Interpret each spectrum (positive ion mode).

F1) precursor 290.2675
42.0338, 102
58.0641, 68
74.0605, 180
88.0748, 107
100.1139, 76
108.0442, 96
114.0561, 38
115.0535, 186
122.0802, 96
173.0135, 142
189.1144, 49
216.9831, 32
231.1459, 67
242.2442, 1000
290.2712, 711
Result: Tentative composition C16H36NO3+. This scan alone may not settle the call.

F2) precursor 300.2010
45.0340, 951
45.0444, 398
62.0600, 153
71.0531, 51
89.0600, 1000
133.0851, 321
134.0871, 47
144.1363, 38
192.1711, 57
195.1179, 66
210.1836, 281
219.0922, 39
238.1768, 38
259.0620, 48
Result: Likely Hexaethylene glycol, OCCOCCOCCOCCOCCOCCO (C12H26O7, [M+NH4]+).
Assigned peaks: 45.0340 C2H5O+ | 89.0600 C4H9O2+ (piece *CCOCCO) | 133.0851 C6H13O3+ (piece *CCOCCOCCO)
Ranked candidates for C12H26O7 [M+NH4]+: Hexaethylene glycol, OCCOCCOCCOCCOCCOCCO, p=87% | something else, p=13%

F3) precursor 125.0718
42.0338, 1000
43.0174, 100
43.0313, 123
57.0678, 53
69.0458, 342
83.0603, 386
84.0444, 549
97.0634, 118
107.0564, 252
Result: Tentative composition C6H9N2O+. This scan alone may not settle the call.
Assigned peaks: 42.0338 C2H4N+ (loss of C4H5NO) | 43.0174 C2H3O+ (loss of C4H6N2) | 69.0458 C3H5N2+ (loss of C3H4O) | 83.0603 C4H7N2+ (loss of C2H2O) | 84.0444 C4H6NO+ (loss of C2H3N)

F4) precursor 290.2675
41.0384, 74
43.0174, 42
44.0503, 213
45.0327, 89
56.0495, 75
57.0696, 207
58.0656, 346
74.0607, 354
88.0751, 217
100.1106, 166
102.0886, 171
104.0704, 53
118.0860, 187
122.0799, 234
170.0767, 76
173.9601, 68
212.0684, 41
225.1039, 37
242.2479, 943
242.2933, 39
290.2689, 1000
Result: Likely formula C16H35NO3 ([M+H]+, ion C16H36NO3+). Likely class: Organonitrogen compounds.
Assigned peaks: 41.0384 C3H5+ | 43.0174 C2H3O+ | 44.0503 C2H6N+ | 45.0327 C2H5O+ | 56.0495 C3H6N+ | 57.0696 C4H9+ | 58.0656 C3H8N+ | 74.0607 C3H8NO+ | 88.0751 C4H10NO+ | 100.1106 C6H14N+ | 104.0704 C4H10NO2+ | 118.0860 C5H12NO2+ | 122.0799 C4H12NO3+ | 242.2479 C15H32NO+ (loss of CH4O2) | 290.2689 C16H36NO3+ precursor
Ranked candidates for C16H35NO3 [M+H]+: N,N-bis(2-hydroxyethyl)dodecan-1-amine oxide, CCCCCCCCCCCC[N+]([O-])(CCO)CCO, p=49% | something else, p=51%

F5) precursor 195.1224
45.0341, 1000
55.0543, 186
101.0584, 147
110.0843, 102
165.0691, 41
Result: Formula candidates: C8H19O5+ 0.62; C9H15N4O+ 0.16. The first would be C8H18O5 as [M+H]+. Assuming C8H19O5+: fragment formulas: 101.0584 C5H9O2+, 55.0543 C4H7+, 45.0341 C2H5O+. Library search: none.

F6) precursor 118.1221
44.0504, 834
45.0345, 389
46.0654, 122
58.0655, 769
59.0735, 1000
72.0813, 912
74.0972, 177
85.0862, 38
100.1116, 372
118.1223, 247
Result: Likely N,N-Diethylethanolamine, CCN(CC)CCO (C6H15NO, [M+H]+). Likely class: Organonitrogen compounds.
Assigned peaks: 44.0504 C2H6N+ (loss of C4H10O) | 45.0345 C2H5O+ (loss of C4H11N) | 46.0654 C2H8N+ (loss of C4H8O) | 58.0655 C3H8N+ (loss of C3H8O) | 72.0813 C4H10N+ (loss of C2H6O) | 74.0972 C4H12N+ (loss of C2H4O) | 100.1116 C6H14N+ (loss of H2O) | 118.1223 C6H16NO+ precursor
Ranked candidates for C6H15NO [M+H]+: N,N-Diethylethanolamine, CCN(CC)CCO, p=80% | something else, p=20%

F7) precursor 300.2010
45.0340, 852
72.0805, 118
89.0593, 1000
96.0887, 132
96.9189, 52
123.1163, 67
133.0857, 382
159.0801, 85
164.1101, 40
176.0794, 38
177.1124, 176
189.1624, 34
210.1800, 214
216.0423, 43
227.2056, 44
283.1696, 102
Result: Likely Hexaethylene glycol, OCCOCCOCCOCCOCCOCCO (C12H26O7, [M+NH4]+).
Assigned peaks: 45.0340 C2H5O+ | 89.0593 C4H9O2+ (piece *CCOCCO) | 123.1163 C9H15+ | 133.0857 C6H13O3+ (piece *CCOCCOCCO) | 159.0801 C11H11O+
Ranked candidates for C12H26O7 [M+NH4]+: Hexaethylene glycol, OCCOCCOCCOCCOCCOCCO, p=88% | something else, p=12%

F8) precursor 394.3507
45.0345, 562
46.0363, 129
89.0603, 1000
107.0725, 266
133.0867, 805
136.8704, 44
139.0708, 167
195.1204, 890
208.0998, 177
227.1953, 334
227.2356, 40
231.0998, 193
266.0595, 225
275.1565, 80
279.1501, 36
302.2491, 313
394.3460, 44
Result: Fragments with one fitting formula: 89.0603 C4H9O2+, 45.0345 C2H5O+. No confident formula. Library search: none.

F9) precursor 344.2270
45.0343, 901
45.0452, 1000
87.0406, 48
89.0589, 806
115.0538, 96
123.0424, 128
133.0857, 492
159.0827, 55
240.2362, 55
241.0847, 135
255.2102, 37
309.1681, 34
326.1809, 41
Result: Ion formula C14H34NO8+; adduct and structure open. Likely class: Organooxygen compounds.
Assigned peaks: 45.0343 C2H5O+ | 89.0589 C4H9O2+ | 115.0538 C9H7+ | 123.0424 C7H7O2+ | 133.0857 C6H13O3+

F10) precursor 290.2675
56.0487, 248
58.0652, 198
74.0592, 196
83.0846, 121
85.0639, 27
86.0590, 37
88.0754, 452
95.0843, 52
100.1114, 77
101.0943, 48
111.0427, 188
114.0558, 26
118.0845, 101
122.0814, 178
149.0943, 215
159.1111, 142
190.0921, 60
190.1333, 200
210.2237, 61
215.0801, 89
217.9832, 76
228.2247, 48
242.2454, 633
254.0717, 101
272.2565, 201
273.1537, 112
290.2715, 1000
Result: Likely formula C16H35NO3 ([M+H]+, ion C16H36NO3+).
Assigned peaks: 56.0487 C3H6N+ | 58.0652 C3H8N+ | 74.0592 C3H8NO+ | 83.0846 C6H11+ | 85.0639 C5H9O+ | 86.0590 C4H8NO+ | 88.0754 C4H10NO+ | 95.0843 C7H11+ | 100.1114 C6H14N+ | 101.0943 C6H13O+ | 122.0814 C4H12NO3+ | 242.2454 C15H32NO+ (loss of CH4O2) | 272.2565 C16H34NO2+ (loss of H2O) | 290.2715 C16H36NO3+ precursor
Ranked candidates: 16-hydroxypalmitic acid, O=C(O)CCCCCCCCCCCCCCCO as [M+NH4]+, p=10% | N,N-bis(2-hydroxyethyl)dodecan-1-amine oxide, CCCCCCCCCCCC[N+]([O-])(CCO)CCO as [M+H]+, p=5% | something else, p=85%

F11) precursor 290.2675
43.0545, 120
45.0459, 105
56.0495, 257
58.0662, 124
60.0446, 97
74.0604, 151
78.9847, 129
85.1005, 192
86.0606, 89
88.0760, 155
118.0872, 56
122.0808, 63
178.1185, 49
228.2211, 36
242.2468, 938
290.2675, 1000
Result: Tentatively N,N-bis(2-hydroxyethyl)dodecan-1-amine oxide, CCCCCCCCCCCC[N+]([O-])(CCO)CCO or a related isomer (C16H35NO3, [M+H]+). Likely class: Organonitrogen compounds.
Assigned peaks: 43.0545 C3H7+ | 56.0495 C3H6N+ | 58.0662 C3H8N+ | 60.0446 C2H6NO+ | 74.0604 C3H8NO+ | 85.1005 C6H13+ | 86.0606 C4H8NO+ | 88.0760 C4H10NO+ | 118.0872 C5H12NO2+ | 122.0808 C4H12NO3+ | 242.2468 C15H32NO+ (loss of CH4O2) | 290.2675 C16H36NO3+ precursor
Ranked candidates for C16H35NO3 [M+H]+: N,N-bis(2-hydroxyethyl)dodecan-1-amine oxide, CCCCCCCCCCCC[N+]([O-])(CCO)CCO, p=59% | something else, p=41%

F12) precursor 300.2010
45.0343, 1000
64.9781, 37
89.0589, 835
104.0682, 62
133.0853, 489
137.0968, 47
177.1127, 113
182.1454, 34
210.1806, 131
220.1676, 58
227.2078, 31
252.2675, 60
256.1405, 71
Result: Likely Hexaethylene glycol, OCCOCCOCCOCCOCCOCCO (C12H26O7, [M+NH4]+).
Assigned peaks: 45.0343 C2H5O+ | 89.0589 C4H9O2+ (piece *CCOCCO) | 133.0853 C6H13O3+ (piece *CCOCCOCCO) | 137.0968 C9H13O+ | 256.1405 C9H22NO7+ (loss of C3H8)
Ranked candidates for C12H26O7 [M+NH4]+: Hexaethylene glycol, OCCOCCOCCOCCOCCOCCO, p=89% | something else, p=11%

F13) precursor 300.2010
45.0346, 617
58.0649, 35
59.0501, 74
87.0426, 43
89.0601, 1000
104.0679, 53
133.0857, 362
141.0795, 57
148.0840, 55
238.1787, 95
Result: Likely Hexaethylene glycol, OCCOCCOCCOCCOCCOCCO (C12H26O7, [M+NH4]+).
Assigned peaks: 45.0346 C2H5O+ | 59.0501 C3H7O+ | 87.0426 C4H7O2+ | 89.0601 C4H9O2+ (piece *CCOCCO) | 133.0857 C6H13O3+ (piece *CCOCCOCCO)
Ranked candidates for C12H26O7 [M+NH4]+: Hexaethylene glycol, OCCOCCOCCOCCOCCOCCO, p=89% | something else, p=11%

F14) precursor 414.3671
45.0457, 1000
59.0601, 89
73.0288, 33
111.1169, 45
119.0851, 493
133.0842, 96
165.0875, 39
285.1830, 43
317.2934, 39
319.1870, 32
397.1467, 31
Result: Fragments with one fitting formula: 59.0601 C2H7N2+. Formula candidates: C23H48N3O3+ 0.39. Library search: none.

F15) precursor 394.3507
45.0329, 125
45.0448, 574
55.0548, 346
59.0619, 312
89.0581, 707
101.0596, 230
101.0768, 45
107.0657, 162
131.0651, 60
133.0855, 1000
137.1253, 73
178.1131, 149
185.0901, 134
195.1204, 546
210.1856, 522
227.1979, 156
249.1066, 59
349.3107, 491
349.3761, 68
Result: Fragments with one fitting formula: 89.0581 C4H9O2+, 59.0619 C2H7N2+, 55.0548 C4H7+, 45.0329 C2H5O+. No confident formula. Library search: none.

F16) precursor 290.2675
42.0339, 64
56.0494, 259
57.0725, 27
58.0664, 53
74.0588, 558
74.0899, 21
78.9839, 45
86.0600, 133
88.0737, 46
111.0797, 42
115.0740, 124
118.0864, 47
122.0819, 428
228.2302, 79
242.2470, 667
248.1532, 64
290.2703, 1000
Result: Tentatively N,N-bis(2-hydroxyethyl)dodecan-1-amine oxide, CCCCCCCCCCCC[N+]([O-])(CCO)CCO or a related isomer (C16H35NO3, [M+H]+). Likely class: Organonitrogen compounds.
Assigned peaks: 42.0339 C2H4N+ | 56.0494 C3H6N+ | 58.0664 C3H8N+ | 74.0588 C3H8NO+ | 86.0600 C4H8NO+ | 111.0797 C7H11O+ | 115.0740 C6H11O2+ | 118.0864 C5H12NO2+ | 122.0819 C4H12NO3+ | 228.2302 C14H30NO+ (loss of C2H6O2) | 242.2470 C15H32NO+ (loss of CH4O2) | 290.2703 C16H36NO3+ precursor
Ranked candidates for C16H35NO3 [M+H]+: N,N-bis(2-hydroxyethyl)dodecan-1-amine oxide, CCCCCCCCCCCC[N+]([O-])(CCO)CCO, p=65% | something else, p=35%

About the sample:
Source: Homo sapiens
Instrument: 6545 Q-TOF LC/MS
Project: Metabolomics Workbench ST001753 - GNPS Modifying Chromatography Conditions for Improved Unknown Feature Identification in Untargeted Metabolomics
